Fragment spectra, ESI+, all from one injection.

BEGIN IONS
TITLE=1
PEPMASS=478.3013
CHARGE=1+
79.0545 3
81.0702 3
83.0857 5 C6H11+
93.0700 4
97.1013 23 C7H13+
107.0856 13 C8H11+
109.1014 3
125.0962 42 C8H13O+
135.0805 11
153.0912 11 C9H13O2+
157.1223 4
171.1018 12 C9H15O3+
185.1175 6 C10H17O3+
189.1123 20 C9H17O4+
203.1279 29 C10H19O4+
227.1280 21 C12H19O4+
259.1543 100 C13H23O5+
443.2645 28 C23H39O8+ loss of H2O + NH3
END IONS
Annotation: Ion formula probably C23H44NO9+. tR 9.9 min.

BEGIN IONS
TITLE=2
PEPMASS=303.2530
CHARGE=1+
81.0701 52 C6H9+
83.0857 20 C6H11+
85.1013 41 C6H13+
93.0700 15 C7H9+
95.0856 100 C7H11+
97.1013 23 C7H13+
105.0700 15 C8H9+
107.0856 18 C8H11+
109.1012 54 C8H13+
111.1170 18 C8H15+
119.0855 16 C9H11+
123.1169 26 C9H15+
133.1012 15
147.1169 18 C11H15+
211.2056 35 C14H27O+ loss of C3H8O3
229.2164 15 C14H29O2+ loss of C3H6O2
285.1854 23
285.2432 100 C17H33O3+ loss of H2O
END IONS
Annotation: A weak lead: MG 14:0, C17H34O4, [M+H]+. (p = 0.63). tR 9.9 min.

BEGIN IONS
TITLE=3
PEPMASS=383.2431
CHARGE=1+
79.0545 20 C6H7+
81.0702 21 C6H9+
93.0700 34 C7H9+
95.0492 13 C6H7O+
95.0855 24 C7H11+
105.0699 20 C8H9+
107.0856 100 C8H11+
109.1011 26 C8H13+
119.0857 15 C9H11+
121.1012 41
125.0962 13 C8H13O+
131.0856 18 C10H11+
133.1012 14
145.1015 17
149.0963 93 C10H13O+
159.1170 15
167.1071 29 C10H15O2+
365.2897 15
END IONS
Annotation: C21H35O6+; most likely C21H34O6 as [M+H]+. No structure assigned. (p = 0.72). tR 10.0 min.

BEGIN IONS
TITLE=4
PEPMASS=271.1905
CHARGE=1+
81.0701 13 C6H9+
85.0650 20 C5H9O+
93.0700 11 C7H9+
95.0856 14 C7H11+
99.0442 100 C5H7O2+
105.0700 11 C8H9+
111.0805 22 C7H11O+
119.0857 10 C9H11+
121.1013 26
139.1118 13 C9H15O+
147.1169 14 C11H15+
161.1326 26 C12H17+
179.1432 33 C12H19O+ loss of C3H8O3
189.1275 15 C13H17O+ loss of C2H10O3
207.1381 21 C13H19O2+ loss of C2H8O2
211.1691 15 C13H23O2+ loss of C2H4O2
217.1438 19 C11H21O4+ loss of C4H6
239.1644 67 C14H23O3+ loss of CH4O
END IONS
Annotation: C15H27O4+; most likely C15H26O4 as [M+H]+. No structure assigned. (p = 0.88). tR 10.0 min.

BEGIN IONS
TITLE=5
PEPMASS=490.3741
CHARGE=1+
86.0966 3
95.0856 1
104.1071 96 C5H14NO+
132.1020 20 C6H14NO2+
490.3743 100 C26H52NO7+ (precursor)
END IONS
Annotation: Likely LDGCC 16:0, CCCCCCCCCCCCCCCC(=O)OCC(O)COC(OCC[N+](C)(C)C)C(=O)[O-] or a close isomer (C26H51NO7, [M+H]+). (p = 0.84). tR 10.0 min.
Possible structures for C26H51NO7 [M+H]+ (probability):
  LDGCC 16:0, CCCCCCCCCCCCCCCC(=O)OCC(O)COC(OCC[N+](C)(C)C)C(=O)[O-] (0.84)
  not listed (0.16)

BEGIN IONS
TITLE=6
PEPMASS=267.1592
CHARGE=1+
81.0701 28 C6H9+
93.0701 21 C7H9+
95.0493 20 C6H7O+
95.0857 30 C7H11+
107.0857 24 C8H11+
109.1013 20 C8H13+
119.0857 19 C9H11+
121.1013 21
133.1012 33
147.1168 18 C11H15+
189.1641 22 C14H21+ loss of CH2O4
193.1224 69 C12H17O2+ loss of C3H6O2
207.1384 19 C13H19O2+ loss of C2H4O2
207.1745 23
217.1590 21
235.1345 21
235.1696 100
249.1852 47
END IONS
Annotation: C15H23O4+; most likely C15H22O4 as [M+H]+. No structure assigned. (p = 0.96). tR 10.0 min.

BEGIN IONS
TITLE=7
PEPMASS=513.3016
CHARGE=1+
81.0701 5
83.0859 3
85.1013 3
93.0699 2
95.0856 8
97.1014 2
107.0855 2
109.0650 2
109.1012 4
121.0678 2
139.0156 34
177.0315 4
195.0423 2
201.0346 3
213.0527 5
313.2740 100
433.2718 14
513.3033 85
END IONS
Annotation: Low-mass fragments fit 95.0856 C7H11+, 81.0701 C6H9+. Formula: undetermined. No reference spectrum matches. tR 10.0 min.

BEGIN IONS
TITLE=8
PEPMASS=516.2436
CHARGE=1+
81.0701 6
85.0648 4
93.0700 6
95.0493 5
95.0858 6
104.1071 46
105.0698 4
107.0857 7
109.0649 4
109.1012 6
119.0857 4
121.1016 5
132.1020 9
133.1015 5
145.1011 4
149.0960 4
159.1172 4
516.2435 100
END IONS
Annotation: Tentative formulas, best first: C24H38NO11+, score 0.80. Under C24H38NO11+: fragments: 149.0960 C10H13O+, 119.0857 C9H11+, 109.1012 C8H13+, 109.0649 C7H9O+, 107.0857 C8H11+, 105.0698 C8H9+, 95.0858 C7H11+, 95.0493 C6H7O+, 93.0700 C7H9+, 85.0648 C5H9O+, 81.0701 C6H9+. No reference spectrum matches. tR 10.1 min.

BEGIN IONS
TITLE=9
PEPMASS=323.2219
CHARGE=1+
81.0701 16 C6H9+
93.0700 11 C7H9+
95.0857 12 C7H11+
107.0855 14 C8H11+
109.1012 13 C8H13+
119.0857 11 C9H11+
121.1013 15
137.0963 9 C9H13O+
149.0963 22 C10H13O+
151.0757 10 C9H11O2+
152.0810 8
163.1119 11 C11H15O+
191.1432 31 C13H19O+
263.1645 27 C16H23O3+ loss of C3H8O
273.1850 8 C18H25O2+ loss of CH6O2
291.1595 35
291.1957 100 C18H27O3+ loss of CH4O
323.2243 10 C19H31O4+ (precursor)
END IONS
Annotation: A weak lead: FA 18:4;O2 methyl ester, C19H30O4, [M+H]+. (p = 0.53). tR 10.1 min.

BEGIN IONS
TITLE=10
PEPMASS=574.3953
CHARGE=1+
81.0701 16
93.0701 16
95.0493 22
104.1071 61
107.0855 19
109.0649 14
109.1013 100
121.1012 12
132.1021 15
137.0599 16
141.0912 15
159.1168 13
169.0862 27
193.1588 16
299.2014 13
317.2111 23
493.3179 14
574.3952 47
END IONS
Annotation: Tentative formulas, best first: C30H56NO9+, score 0.80. Under C30H56NO9+: peaks explained: 493.3179 C28H45O7+, 299.2014 C20H27O2+, 193.1588 C13H21O+, 169.0862 C9H13O3+, 141.0912 C8H13O2+, 137.0599 C8H9O2+, 109.1013 C8H13+, 109.0649 C7H9O+, 107.0855 C8H11+, 95.0493 C6H7O+, 93.0701 C7H9+, 81.0701 C6H9+. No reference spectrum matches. tR 10.1 min.

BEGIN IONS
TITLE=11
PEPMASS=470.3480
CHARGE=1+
81.0701 26 C6H9+
83.0494 30 C5H7O+
93.0700 26 C7H9+
95.0492 33 C6H7O+
95.0856 30 C7H11+
105.0700 22 C8H9+
107.0856 25 C8H11+
109.0648 23 C7H9O+
109.1013 75 C8H13+
119.0856 22 C9H11+
121.1012 24
133.1012 22
151.1119 27 C10H15O+
155.0704 39 C8H11O3+
159.1171 27
321.2063 75
389.2692 100 C24H37O4+ loss of C2H11NO2
407.2801 83 C24H39O5+ loss of C2H9NO
END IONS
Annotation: Ion formula probably C26H48NO6+. (p = 0.75). tR 10.1 min.

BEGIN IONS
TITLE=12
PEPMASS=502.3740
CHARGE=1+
81.0701 13 C6H9+
93.0700 12 C7H9+
95.0492 42 C6H7O+
95.0856 10 C7H11+
109.0649 14 C7H9O+
109.1013 100 C8H13+
123.1170 9 C9H15+
135.1170 9 C10H15+
137.0599 24 C8H9O2+
141.0910 15 C8H13O2+
151.1120 9 C10H15O+
159.1170 17
169.0862 50 C9H13O3+
193.1588 14 C13H21O+
335.2218 11
353.2328 13
421.2957 24 C25H41O5+ loss of C2H11NO2
439.3067 10 C25H43O6+ loss of C2H9NO
END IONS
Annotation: Ion formula probably C27H52NO7+. (p = 0.69). tR 10.1 min.

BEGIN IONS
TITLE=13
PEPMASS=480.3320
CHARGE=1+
81.0701 35 C6H9+
83.0493 43 C5H7O+
93.0700 30 C7H9+
95.0856 22 C7H11+
99.0805 100 C6H11O+
105.0700 21 C8H9+
107.0857 26 C8H11+
109.1013 99 C8H13+
110.1046 32
121.1012 21
123.1169 23 C9H15+
133.0649 22 C9H9O+
133.1013 22
145.1013 33
147.1169 21 C11H15+
193.1589 30 C13H21O+
194.1622 27
462.2941 23
END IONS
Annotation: C27H46NO6+; most likely C27H42O6 as [M+NH4]+. No structure assigned. (p = 0.84). tR 10.2 min.

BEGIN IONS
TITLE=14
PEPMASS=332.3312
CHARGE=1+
81.0702 1
91.0543 38 C7H7+
95.0857 2 C7H11+
101.0599 1
109.1012 1
111.0442 1
119.0857 5 C9H11+
121.1012 1
195.1744 3
223.1695 2
240.2687 24 C16H34N+ loss of C7H8
251.1640 5
255.1746 2
269.1747 11
283.1950 2
297.1840 1
315.1945 1
332.3315 100 C23H42N+ (precursor)
END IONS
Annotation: Likely Benzyl-dimethyl-tetradecylammonium, CCCCCCCCCCCCCC[N+](C)(C)Cc1ccccc1 or a close isomer (C23H42N, [M]+). (p = 0.74). tR 10.2 min.
Possible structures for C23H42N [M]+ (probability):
  Benzyl-dimethyl-tetradecylammonium, CCCCCCCCCCCCCC[N+](C)(C)Cc1ccccc1 (0.74)
  not listed (0.26)

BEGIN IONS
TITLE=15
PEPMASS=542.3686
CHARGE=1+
81.0701 29 C6H9+
83.0493 35 C5H7O+
93.0700 31 C7H9+
95.0856 32 C7H11+
107.0857 33 C8H11+
109.1013 86 C8H13+
121.1014 33
145.1014 34
147.0806 31 C10H11O+
159.1170 31
193.1587 32 C13H21O+
217.1230 35 C14H17O2+
249.1474 42
303.1962 37
393.2275 73
461.2907 100 C27H41O6+ loss of C2H11NO2
479.3007 61 C27H43O7+ loss of C2H9NO
489.3212 49 C29H45O6+ loss of 2 H2O + NH3
END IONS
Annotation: C29H52NO8+; most likely C29H48O8 as [M+NH4]+. No structure assigned. (p = 0.86). tR 10.2 min.

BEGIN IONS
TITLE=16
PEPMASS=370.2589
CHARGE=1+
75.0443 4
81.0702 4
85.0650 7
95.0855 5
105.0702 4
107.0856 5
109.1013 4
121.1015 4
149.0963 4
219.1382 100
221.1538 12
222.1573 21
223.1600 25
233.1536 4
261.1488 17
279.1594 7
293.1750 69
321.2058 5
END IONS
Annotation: C20H36NO5+; most likely C20H32O5 as [M+NH4]+. No structure assigned. Some main peaks are unassigned, so the spectrum may be mixed. tR 10.2 min.

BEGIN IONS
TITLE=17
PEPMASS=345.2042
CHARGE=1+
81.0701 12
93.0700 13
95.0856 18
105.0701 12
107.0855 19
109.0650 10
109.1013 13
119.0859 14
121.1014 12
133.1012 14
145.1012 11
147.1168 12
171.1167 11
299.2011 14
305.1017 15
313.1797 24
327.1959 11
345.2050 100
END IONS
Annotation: Low-mass fragments fit 171.1167 C13H15+, 147.1168 C11H15+, 119.0859 C9H11+, 109.1013 C8H13+, 109.0650 C7H9O+, 107.0855 C8H11+, 105.0701 C8H9+, 95.0856 C7H11+, 93.0700 C7H9+, 81.0701 C6H9+. Formula: undetermined. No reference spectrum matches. tR 10.2 min.

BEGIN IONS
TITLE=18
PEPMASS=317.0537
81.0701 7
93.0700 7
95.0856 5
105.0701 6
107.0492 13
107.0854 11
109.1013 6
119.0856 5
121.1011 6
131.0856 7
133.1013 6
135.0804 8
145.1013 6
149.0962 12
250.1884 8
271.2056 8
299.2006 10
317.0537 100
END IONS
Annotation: Low-mass fragments fit 109.1013 C8H13+, 107.0854 C8H11+, 107.0492 C7H7O+, 105.0701 C8H9+, 95.0856 C7H11+, 93.0700 C7H9+, 81.0701 C6H9+. Tentative formulas, best first: C12H14ClN2O6+, score 0.33. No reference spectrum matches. tR 10.2 min.

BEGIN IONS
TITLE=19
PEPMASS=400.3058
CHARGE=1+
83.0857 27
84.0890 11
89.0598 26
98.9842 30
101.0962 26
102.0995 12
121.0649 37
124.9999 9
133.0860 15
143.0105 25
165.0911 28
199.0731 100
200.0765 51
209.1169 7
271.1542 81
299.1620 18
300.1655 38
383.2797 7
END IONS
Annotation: C22H42NO5+; most likely C22H38O5 as [M+NH4]+. No structure assigned. tR 10.3 min.

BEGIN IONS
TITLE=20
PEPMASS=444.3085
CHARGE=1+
81.0702 2
83.0857 18 C6H11+
95.0856 2
98.9843 9 H4O4P+
101.0962 21 C6H13O+
107.0857 3
109.1012 2
119.0857 3
125.0000 4
133.1014 5
143.0106 12 C2H8O5P+
161.0963 2
193.1226 2
199.0732 100 C6H16O5P+
225.0888 2
243.0993 3
299.1621 80 C12H28O6P+
399.2511 44 C18H40O7P+ loss of C2H7N
END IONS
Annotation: C20H47NO7P+; most likely C20H43O7P as [M+NH4]+. No structure assigned. (p = 0.83). tR 10.3 min.
Possible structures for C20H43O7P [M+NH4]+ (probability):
  CCCCCCOCCOP(=O)(OCCOCCCC)OCCOCCCC (in silico) (0.10)
  not listed (0.90)

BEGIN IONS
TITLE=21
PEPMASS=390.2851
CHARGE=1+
81.0701 49 C6H9+
83.0857 35 C6H11+
93.0699 47 C7H9+
95.0857 47 C7H11+
105.0697 36 C8H9+
107.0856 52 C8H11+
109.1017 35 C8H13+
111.0807 32 C7H11O+
119.0856 46 C9H11+
121.1015 39
123.1170 26 C9H15+
131.0856 27 C10H11+
133.1013 56
135.1171 26 C10H15+
145.1011 28
147.1170 32 C11H15+
165.1282 30 C11H17O+
213.1119 100 C11H17O4+
END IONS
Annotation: C20H40NO6+; most likely C20H36O6 as [M+NH4]+. No structure assigned. (p = 0.78). tR 10.3 min.

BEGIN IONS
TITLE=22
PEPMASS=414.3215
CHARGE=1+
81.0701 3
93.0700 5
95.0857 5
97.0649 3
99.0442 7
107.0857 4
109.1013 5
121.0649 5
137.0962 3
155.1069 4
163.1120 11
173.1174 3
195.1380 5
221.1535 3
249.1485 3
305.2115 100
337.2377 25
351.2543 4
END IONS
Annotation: Ion formula C23H44NO5+; adduct and structure open. A better scan would help confirm this. Some main peaks are unassigned, so the spectrum may be mixed. tR 10.4 min.

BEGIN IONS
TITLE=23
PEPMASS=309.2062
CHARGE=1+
85.0650 4 C5H9O+
95.0857 4
113.0598 6 C6H9O2+
119.0858 4 C9H11+
133.1013 4
137.0599 5 C8H9O2+
145.0861 15
161.0963 11 C11H13O+
179.1068 8 C11H15O2+
193.1226 100 C12H17O2+
203.1434 42 C14H19O+
217.1589 5 C15H21O+ loss of C3H8O3
221.1184 41 C13H17O3+ loss of C5H12O
221.1537 77 C14H21O2+ loss of C4H8O2
235.1694 17 C15H23O2+ loss of C3H6O2
245.1539 4 C16H21O2+ loss of C2H8O2
253.1438 14 C14H21O4+ loss of C4H8
277.1801 66 C17H25O3+ loss of CH4O
END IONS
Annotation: C18H29O4+; most likely C18H28O4 as [M+H]+. No structure assigned. (p = 0.83). tR 10.4 min.

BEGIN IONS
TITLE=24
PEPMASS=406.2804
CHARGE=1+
79.0545 21 C6H7+
81.0702 21 C6H9+
93.0704 18 C7H9+
95.0857 24 C7H11+
105.0701 19 C8H9+
107.0857 27 C8H11+
109.1013 31 C8H13+
119.0856 18 C9H11+
121.1014 16
129.0184 65 C5H5O4+
131.0859 19 C10H11+
133.1014 16
137.0963 80 C9H13O+
185.0812 62 C9H13O4+
223.0638 16
251.0069 100
259.1560 18
389.1117 64
END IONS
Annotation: C20H40NO7+; most likely C20H36O7 as [M+NH4]+. No structure assigned. (p = 0.94). tR 10.4 min.

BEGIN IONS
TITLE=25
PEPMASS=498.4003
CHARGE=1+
83.0857 2
85.1014 19 C6H13+
87.0442 4
89.0599 100 C4H9O2+
97.1014 3
99.1170 2
117.0911 4 C6H13O2+
131.0704 1
133.0861 53
155.1796 1
177.1123 13 C8H17O4+
221.1382 2
239.1492 2
243.2322 5 C15H31O2+
283.1749 2
287.2584 4
327.2019 8 C14H31O8+
481.3740 11 C25H53O8+ loss of NH3
END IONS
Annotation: [M+NH4]+ of C25H52O8; a weak lead is CCCCCCCCCCCOCCOCCOCCOCCOCCOCCOCCO or something close to it. (p = 0.56). tR 10.5 min.
Possible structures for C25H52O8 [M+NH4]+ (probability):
  CCCCCCCCCCCOCCOCCOCCOCCOCCOCCOCCO (0.56)
  not listed (0.44)

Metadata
Source given for the study: Ocean Environmental Samples
Instrument: Q Exactive
Method: Q Exactive LC-MS
Data set: 220420 PlumesBlooms EnvMetabOrbi
